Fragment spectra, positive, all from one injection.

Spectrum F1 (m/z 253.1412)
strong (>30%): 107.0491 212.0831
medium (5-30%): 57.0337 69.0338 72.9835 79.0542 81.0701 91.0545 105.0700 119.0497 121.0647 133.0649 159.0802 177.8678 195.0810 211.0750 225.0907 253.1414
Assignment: [M+Na]+ of C12H22O4; a weak lead is Dodecanedioic acid, O=C(O)CCCCCCCCCCC(=O)O or something close to it. This ion alone may not settle the call. (p = 0.67). Eluted at 4.4 min.
Peak assignments: 57.0337 C3H5O+; 69.0338 C4H5O+; 79.0542 C6H7+; 81.0701 C6H9+; 91.0545 C7H7+; 105.0700 C8H9+; 107.0491 C7H7O+; 119.0497 C8H7O+; 121.0647 C8H9O+; 133.0649 C9H9O+; 253.1414 precursor

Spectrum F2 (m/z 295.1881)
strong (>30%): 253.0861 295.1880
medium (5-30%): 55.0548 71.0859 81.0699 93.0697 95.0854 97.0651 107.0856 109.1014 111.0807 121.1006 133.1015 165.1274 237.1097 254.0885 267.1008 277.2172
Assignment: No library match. No formula scored well. Small ions: 111.0807 C7H11O+, 109.1014 C8H13+, 97.0651 C6H9O+, 95.0854 C7H11+, 93.0697 C7H9+, 81.0699 C6H9+, 71.0859 C5H11+, 55.0548 C4H7+. Eluted at 4.4 min.

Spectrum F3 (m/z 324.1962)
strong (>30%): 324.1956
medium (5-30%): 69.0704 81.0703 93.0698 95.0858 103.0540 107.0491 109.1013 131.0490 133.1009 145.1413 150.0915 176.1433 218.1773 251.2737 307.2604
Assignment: Ion formula C21H26NO2+; adduct and structure open. A better scan would help confirm this. (p = 0.90). Eluted at 4.4 min.
Peak assignments: 69.0704 C5H9+; 81.0703 C6H9+; 93.0698 C7H9+; 95.0858 C7H11+; 103.0540 C8H7+; 107.0491 C7H7O+; 109.1013 C8H13+; 131.0490 C9H7O+; 133.1009 C10H13+; 150.0915 C9H12NO+; 176.1433 C12H18N+; 324.1956 precursor

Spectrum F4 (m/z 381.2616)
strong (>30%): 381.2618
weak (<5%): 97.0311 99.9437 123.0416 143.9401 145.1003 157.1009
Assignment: Tentative composition C20H38NaO5+. A better scan would help confirm this. (p = 0.72). Eluted at 4.5 min.
Peak assignments: 123.0416 C5H8NaO2+; 145.1003 C11H13+; 157.1009 C12H13+; 381.2618 precursor

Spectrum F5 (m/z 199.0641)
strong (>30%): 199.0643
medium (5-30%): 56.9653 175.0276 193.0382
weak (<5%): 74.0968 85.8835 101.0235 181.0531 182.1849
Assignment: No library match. No formula scored well. Neutral losses: H2O to 181.0531. Eluted at 4.5 min.

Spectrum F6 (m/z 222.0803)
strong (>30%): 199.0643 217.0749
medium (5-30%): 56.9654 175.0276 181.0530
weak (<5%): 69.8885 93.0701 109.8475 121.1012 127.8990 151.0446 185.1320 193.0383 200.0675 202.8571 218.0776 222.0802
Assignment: Probably not a sample metabolite as such: calcium adduct ion, CaC10H16NO2+. (p = 0.53). Eluted at 4.5 min.

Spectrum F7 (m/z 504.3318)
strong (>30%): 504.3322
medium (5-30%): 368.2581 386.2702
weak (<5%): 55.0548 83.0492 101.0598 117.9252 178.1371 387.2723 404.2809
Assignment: Likely formula C29H45NO6 ([M+H]+, ion C29H46NO6+). (p = 0.76). Eluted at 4.5 min.
Peak assignments: 55.0548 C4H7+; 83.0492 C5H7O+; 101.0598 C5H9O2+; 368.2581 C24H34NO2+; 386.2702 C24H36NO3+; 404.2809 C24H38NO4+; 504.3322 precursor

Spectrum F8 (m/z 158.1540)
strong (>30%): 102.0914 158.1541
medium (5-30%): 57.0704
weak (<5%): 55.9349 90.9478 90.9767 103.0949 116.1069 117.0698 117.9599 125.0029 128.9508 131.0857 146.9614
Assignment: Likely formula C9H19NO ([M+H]+, ion C9H20NO+). A better scan would help confirm this. (p = 0.92). Eluted at 4.6 min.
Peak assignments: 57.0704 C4H9+; 102.0914 C5H12NO+ loss of C4H8; 158.1541 precursor
Chance of each structure for C9H19NO [M+H]+: 0.04 3-methyl-N-(2-methylpropyl)butanamide, CC(C)CNC(=O)CC(C)C; 0.04 N,N-dibutylformamide, CCCCN(C=O)CCCC; 0.04 N-(2-methylpropyl)pentanamide, CCCCC(=O)NCC(C)C; 0.88 other

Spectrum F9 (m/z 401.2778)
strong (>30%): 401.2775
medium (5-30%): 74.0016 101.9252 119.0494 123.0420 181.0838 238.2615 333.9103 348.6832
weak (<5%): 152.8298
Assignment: Tentative composition C22H38N2NaO3+. This ion alone may not settle the call. (p = 0.77). Eluted at 4.6 min.
Peak assignments: 119.0494 C8H7O+; 123.0420 C5H8NaO2+; 181.0838 C8H14NaO3+; 401.2775 precursor

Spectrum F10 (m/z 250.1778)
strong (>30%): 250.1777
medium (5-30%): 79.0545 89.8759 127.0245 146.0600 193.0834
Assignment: Ion formula C13H25NNaO2+; adduct and structure open. This ion alone may not settle the call. Eluted at 4.6 min.

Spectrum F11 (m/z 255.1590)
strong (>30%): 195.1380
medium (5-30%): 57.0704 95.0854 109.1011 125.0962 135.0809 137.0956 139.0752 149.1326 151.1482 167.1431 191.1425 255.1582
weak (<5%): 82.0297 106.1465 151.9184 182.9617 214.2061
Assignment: Likely formula C14H22O4 ([M+H]+, ion C14H23O4+). (p = 0.89). Eluted at 4.7 min.
Peak assignments: 57.0704 C4H9+; 95.0854 C7H11+; 109.1011 C8H13+; 125.0962 C8H13O+; 135.0809 C9H11O+; 137.0956 C9H13O+; 139.0752 C8H11O2+; 149.1326 C11H17+; 151.1482 C11H19+; 167.1431 C11H19O+ loss of C3H4O3; 191.1425 C13H19O+ loss of CH2O2 + H2O; 195.1380 C12H19O2+ loss of C2H4O2; 255.1582 precursor

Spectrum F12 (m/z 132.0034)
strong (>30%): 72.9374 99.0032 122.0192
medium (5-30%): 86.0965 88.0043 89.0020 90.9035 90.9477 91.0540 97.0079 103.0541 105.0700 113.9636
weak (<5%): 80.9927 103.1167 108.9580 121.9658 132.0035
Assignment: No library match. No formula scored well. Eluted at 4.7 min.

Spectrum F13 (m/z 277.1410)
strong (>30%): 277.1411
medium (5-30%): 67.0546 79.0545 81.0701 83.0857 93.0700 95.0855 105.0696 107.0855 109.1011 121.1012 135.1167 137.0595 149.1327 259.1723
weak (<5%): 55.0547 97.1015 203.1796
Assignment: Likely formula C14H22O4 ([M+Na]+, ion C14H22NaO4+). This ion alone may not settle the call. (p = 0.85). Eluted at 4.7 min.
Peak assignments: 55.0547 C4H7+; 67.0546 C5H7+; 79.0545 C6H7+; 81.0701 C6H9+; 83.0857 C6H11+; 93.0700 C7H9+; 95.0855 C7H11+; 97.1015 C7H13+; 105.0696 C8H9+; 107.0855 C8H11+; 109.1011 C8H13+; 121.1012 C9H13+; 135.1167 C10H15+; 137.0595 C8H9O2+; 149.1327 C11H17+; 277.1411 precursor

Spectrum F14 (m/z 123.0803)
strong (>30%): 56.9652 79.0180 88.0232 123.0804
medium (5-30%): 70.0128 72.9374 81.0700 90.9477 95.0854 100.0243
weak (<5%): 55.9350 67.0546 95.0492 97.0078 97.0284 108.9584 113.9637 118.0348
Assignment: Likely formula C8H10O ([M+H]+, ion C8H11O+). Eluted at 4.7 min.

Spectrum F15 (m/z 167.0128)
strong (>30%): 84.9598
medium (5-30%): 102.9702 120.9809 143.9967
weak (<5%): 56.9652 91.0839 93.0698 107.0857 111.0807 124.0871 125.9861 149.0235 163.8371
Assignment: Likely inorganic or metal-containing ion. (p = 0.80). Eluted at 4.7 min.

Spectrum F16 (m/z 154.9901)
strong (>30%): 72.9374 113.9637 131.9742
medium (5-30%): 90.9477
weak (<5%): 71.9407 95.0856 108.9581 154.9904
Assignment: Likely inorganic or metal-containing ion. (p = 0.80). Eluted at 4.7 min.

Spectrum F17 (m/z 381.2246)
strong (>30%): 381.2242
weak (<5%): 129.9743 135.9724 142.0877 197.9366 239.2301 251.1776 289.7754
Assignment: Tentative composition C19H34NaO6+. A better scan would help confirm this. Eluted at 4.7 min.

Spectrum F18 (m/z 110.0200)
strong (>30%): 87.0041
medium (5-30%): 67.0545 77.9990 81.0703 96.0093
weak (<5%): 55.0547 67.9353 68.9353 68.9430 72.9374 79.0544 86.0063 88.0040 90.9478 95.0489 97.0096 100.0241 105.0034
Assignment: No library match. No formula scored well. Eluted at 4.8 min.

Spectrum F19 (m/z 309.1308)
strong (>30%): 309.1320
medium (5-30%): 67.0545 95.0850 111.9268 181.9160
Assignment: Tentative composition C14H22NaO6+. A better scan would help confirm this. (p = 0.80). Eluted at 4.8 min.
Peak assignments: 67.0545 C5H7+; 95.0850 C7H11+; 309.1320 precursor

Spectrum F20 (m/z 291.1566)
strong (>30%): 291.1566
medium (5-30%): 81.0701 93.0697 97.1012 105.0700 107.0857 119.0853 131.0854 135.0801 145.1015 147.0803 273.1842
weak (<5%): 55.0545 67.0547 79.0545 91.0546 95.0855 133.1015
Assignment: Likely formula C15H24O4 ([M+Na]+, ion C15H24NaO4+). (p = 0.75). Eluted at 4.9 min.
Peak assignments: 55.0545 C4H7+; 67.0547 C5H7+; 79.0545 C6H7+; 81.0701 C6H9+; 91.0546 C7H7+; 93.0697 C7H9+; 95.0855 C7H11+; 97.1012 C7H13+; 105.0700 C8H9+; 107.0857 C8H11+; 119.0853 C9H11+; 131.0854 C10H11+; 133.1015 C10H13+; 135.0801 C9H11O+; 145.1015 C11H13+; 147.0803 C10H11O+; 291.1566 precursor

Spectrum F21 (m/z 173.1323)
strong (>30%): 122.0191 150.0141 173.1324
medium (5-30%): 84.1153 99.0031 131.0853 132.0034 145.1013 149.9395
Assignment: Ion formula C13H17+; adduct and structure open. A better scan would help confirm this. Much of the strong signal is not assigned to this ion. Eluted at 5.0 min.

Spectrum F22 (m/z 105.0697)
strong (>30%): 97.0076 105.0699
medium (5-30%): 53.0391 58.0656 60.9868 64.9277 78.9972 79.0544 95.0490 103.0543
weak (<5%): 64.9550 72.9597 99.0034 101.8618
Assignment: Ion formula C8H9+; adduct and structure open. Eluted at 5.1 min.

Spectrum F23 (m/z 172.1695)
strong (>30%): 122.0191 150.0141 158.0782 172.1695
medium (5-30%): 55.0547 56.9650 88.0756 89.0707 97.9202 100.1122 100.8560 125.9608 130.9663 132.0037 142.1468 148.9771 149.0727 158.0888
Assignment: Likely formula C10H21NO ([M+H]+, ion C10H22NO+). Much of the strong signal is not assigned to this ion. Eluted at 5.1 min.

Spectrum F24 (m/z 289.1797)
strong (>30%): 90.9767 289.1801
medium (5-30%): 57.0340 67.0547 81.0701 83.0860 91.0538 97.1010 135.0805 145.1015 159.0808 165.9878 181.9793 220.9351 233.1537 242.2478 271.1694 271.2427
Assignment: Ion formula C18H25O3+; adduct and structure open. A better scan would help confirm this. Eluted at 5.1 min.

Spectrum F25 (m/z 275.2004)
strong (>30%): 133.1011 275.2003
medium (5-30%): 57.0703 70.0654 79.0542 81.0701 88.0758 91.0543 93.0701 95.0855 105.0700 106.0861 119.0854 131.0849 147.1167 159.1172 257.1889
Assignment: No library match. No formula scored well. Neutral losses: H2O to 257.1889. Small ions: 159.1172 C12H15+, 147.1167 C11H15+, 133.1011 C10H13+, 119.0854 C9H11+, 105.0700 C8H9+, 95.0855 C7H11+, 93.0701 C7H9+, 91.0543 C7H7+, 81.0701 C6H9+, 79.0542 C6H7+, 70.0654 C4H8N+, 57.0703 C4H9+. Often a marker: 91.0543 (benzyl or tropylium), 70.0654 (proline immonium); isomers are possible. Eluted at 5.1 min.

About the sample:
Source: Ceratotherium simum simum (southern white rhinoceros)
Instrument: Q Exactive
Sample metadata: sex: female; health: healthy; extract: methanol-water (1:1); method: C18 reverse phase, positive ESI, Q Exactive; setting: zoo; latitude and longitude as deposited: 32.88 N, 117.23 W; material: feces
Data set: SD Zoo - Rhino fecal samples 2019
Keywords: Rhino, fecal
Accession: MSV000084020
